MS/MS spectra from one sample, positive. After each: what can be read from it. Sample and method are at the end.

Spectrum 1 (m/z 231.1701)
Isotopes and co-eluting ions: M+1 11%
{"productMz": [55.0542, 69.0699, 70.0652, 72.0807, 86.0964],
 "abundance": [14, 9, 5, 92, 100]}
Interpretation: [M+H]+ of C11H22N2O3; a weak lead is ValylIsoleucine, CCC(C)C(NC(=O)C(N)C(C)C)C(=O)O or something close to it. Class: Carboxylic acids and derivatives. RT 0.5 min. Collision energy 50.

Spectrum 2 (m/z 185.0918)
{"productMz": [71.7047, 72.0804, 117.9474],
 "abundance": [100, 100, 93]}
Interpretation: Ion formula C8H13N2O3+; adduct and structure open. A better scan would help confirm this. Some main peaks are unassigned, so the spectrum may be mixed. The spectrum may be mixed. RT 0.5 min. Collision energy 50.

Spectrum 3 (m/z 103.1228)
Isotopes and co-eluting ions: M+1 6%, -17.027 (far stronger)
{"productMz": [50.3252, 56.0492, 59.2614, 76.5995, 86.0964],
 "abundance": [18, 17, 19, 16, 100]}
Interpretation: Neutral losses: NH3 to 86.0964. Assigned ions: 86.0964 C5H12N+, 56.0492 C3H6N+. Likely formula C5H14N2 ([M+H]+, ion C5H15N2+). Class: Organonitrogen compounds. RT 0.5 min. Collision energy 50.
Chance of each structure for C5H14N2 [M+H]+: Dimethylaminopropylamine, CN(C)CCCN, p=0.23; Cadaverine, NCCCCCN, p=0.10; other, p=0.67

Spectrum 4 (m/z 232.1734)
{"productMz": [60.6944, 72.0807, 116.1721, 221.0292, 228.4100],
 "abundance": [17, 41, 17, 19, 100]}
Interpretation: Ion formula C11H23N2O3+; adduct and structure open. The selected precursor is its M+1 isotope peak. RT 0.5 min. Collision energy 50.

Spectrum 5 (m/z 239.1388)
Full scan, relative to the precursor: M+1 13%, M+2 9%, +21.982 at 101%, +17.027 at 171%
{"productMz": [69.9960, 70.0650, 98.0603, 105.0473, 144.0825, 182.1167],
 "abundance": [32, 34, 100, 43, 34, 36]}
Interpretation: Ion formula probably C12H19N2O3+. RT 0.6 min. Collision energy 50.
Chance of each structure: 5-pentyl-5-prop-1-en-2-yl-1,3-diazinane-2,4,6-trione, C=C(C)C1(CCCCC)C(=O)NC(=O)NC1=O as [M+H]+, p=0.05; C=C(C)C1(CCC(C)C)C(=O)NC(=O)NC1=O as [M+H]+, p=0.04; CC(C)CC1NC(=O)C(C)(C)NC(=O)COC1=O as [M+H-H2O]+ (in silico), p=0.03; other, p=0.88

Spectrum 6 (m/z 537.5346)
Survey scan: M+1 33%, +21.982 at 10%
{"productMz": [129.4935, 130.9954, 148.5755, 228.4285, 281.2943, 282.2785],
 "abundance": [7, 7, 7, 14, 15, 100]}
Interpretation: [M+H]+ of C34H68N2O2; a weak lead is N-[2-(hexadecanoylamino)ethyl]hexadecanamide, CCCCCCCCCCCCCCCC(=O)NCCNC(=O)CCCCCCCCCCCCCCC or something close to it. Class: Fatty Acyls. RT 0.5 min. Collision energy 50.
Chance of each structure for C34H68N2O2 [M+H]+: N-[2-(hexadecanoylamino)ethyl]hexadecanamide, CCCCCCCCCCCCCCCC(=O)NCCNC(=O)CCCCCCCCCCCCCCC, p=0.51; 2-hexyl-N-[2-(2-hexyldecanoylamino)ethyl]decanamide, CCCCCCCCC(CCCCCC)C(=O)NCCNC(=O)C(CCCCCC)CCCCCCCC, p=0.09; other, p=0.40

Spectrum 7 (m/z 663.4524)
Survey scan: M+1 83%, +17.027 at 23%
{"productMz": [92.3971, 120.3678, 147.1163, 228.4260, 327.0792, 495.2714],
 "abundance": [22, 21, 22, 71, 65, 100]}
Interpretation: Ion formula C42H64O4P+; adduct and structure open. A better scan would help confirm this. Some main peaks are unassigned, so the spectrum may be mixed. RT 0.6 min. Collision energy 50.

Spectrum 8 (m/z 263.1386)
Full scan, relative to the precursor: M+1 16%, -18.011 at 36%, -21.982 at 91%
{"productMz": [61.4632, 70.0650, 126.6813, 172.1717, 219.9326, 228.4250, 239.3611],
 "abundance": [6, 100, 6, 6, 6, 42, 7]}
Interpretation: Ion formula probably C14H19N2O3+. RT 0.6 min. Collision energy 50.
Chance of each structure for C14H18N2O3 [M+H]+: Prolylyphenylalanine, O=C(O)C(Cc1ccccc1)NC(=O)C1CCCN1, p=0.18; other, p=0.82

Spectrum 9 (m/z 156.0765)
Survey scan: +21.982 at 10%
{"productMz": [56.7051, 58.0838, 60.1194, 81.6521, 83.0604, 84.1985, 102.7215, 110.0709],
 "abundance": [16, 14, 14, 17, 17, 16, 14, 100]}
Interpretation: Neutral losses: CH2O2 to 110.0709. Likely formula C6H9N3O2 ([M+H]+, ion C6H10N3O2+). RT 0.5 min. Collision energy 50.
Chance of each structure for C6H9N3O2 [M+H]+: histidine, NC(Cc1c[nH]cn1)C(=O)O, p=0.37; other, p=0.63

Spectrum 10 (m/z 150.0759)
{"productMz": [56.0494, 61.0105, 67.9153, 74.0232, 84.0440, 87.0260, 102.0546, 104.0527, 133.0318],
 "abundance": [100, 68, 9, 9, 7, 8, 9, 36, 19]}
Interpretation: Likely formula C5H11NO4 ([M+H]+, ion C5H12NO4+). Some main peaks are unassigned, so the spectrum may be mixed. The spectrum may be mixed. RT 0.6 min. Collision energy 50.

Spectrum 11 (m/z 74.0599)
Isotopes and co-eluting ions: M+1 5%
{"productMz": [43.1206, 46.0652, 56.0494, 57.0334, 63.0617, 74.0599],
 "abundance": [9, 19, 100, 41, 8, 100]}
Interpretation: Neutral losses: NH3 to 57.0334, H2O to 56.0494, CO to 46.0652. Likely formula C3H7NO ([M+H]+, ion C3H8NO+). RT 0.5 min. Collision energy 50.
Chance of each structure for C3H7NO [M+H]+: Aminoacetone, CC(=O)CN, p=0.39; Propanamide, CCC(N)=O, p=0.09; 2-aminoprop-2-en-1-ol, C=C(N)CO, p=0.03; other, p=0.49

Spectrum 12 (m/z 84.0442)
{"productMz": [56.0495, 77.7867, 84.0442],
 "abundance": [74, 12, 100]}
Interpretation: Neutral losses: CO to 56.0495. Ion formula C4H6NO+; adduct and structure open. A better scan would help confirm this. The spectrum may be mixed. RT 0.6 min. Collision energy 50.

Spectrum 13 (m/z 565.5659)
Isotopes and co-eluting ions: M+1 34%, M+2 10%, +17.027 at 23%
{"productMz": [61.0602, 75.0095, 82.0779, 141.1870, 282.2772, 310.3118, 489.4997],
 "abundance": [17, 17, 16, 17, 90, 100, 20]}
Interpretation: Ion formula C36H73N2O2+; adduct and structure open. A better scan would help confirm this. RT 0.6 min. Collision energy 50.

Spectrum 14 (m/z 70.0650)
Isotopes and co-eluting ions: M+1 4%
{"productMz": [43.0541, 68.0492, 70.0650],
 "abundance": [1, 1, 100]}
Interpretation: Neutral losses: HCN to 43.0541. Ion formula C4H8N+; adduct and structure open. Possibly formed in the source. RT 0.6 min. Collision energy 50.

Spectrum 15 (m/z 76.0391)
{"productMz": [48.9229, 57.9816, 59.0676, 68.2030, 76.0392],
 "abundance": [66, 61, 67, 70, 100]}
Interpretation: Ion formula probably C2H6NO2+. A better scan would help confirm this. Some main peaks are unassigned, so the spectrum may be mixed. RT 0.6 min. Collision energy 50.

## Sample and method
Instrument: Thermo Orbitrap Exploris 240
Run type: pooled QC
Sample metadata: material: Bacterial cells
Title: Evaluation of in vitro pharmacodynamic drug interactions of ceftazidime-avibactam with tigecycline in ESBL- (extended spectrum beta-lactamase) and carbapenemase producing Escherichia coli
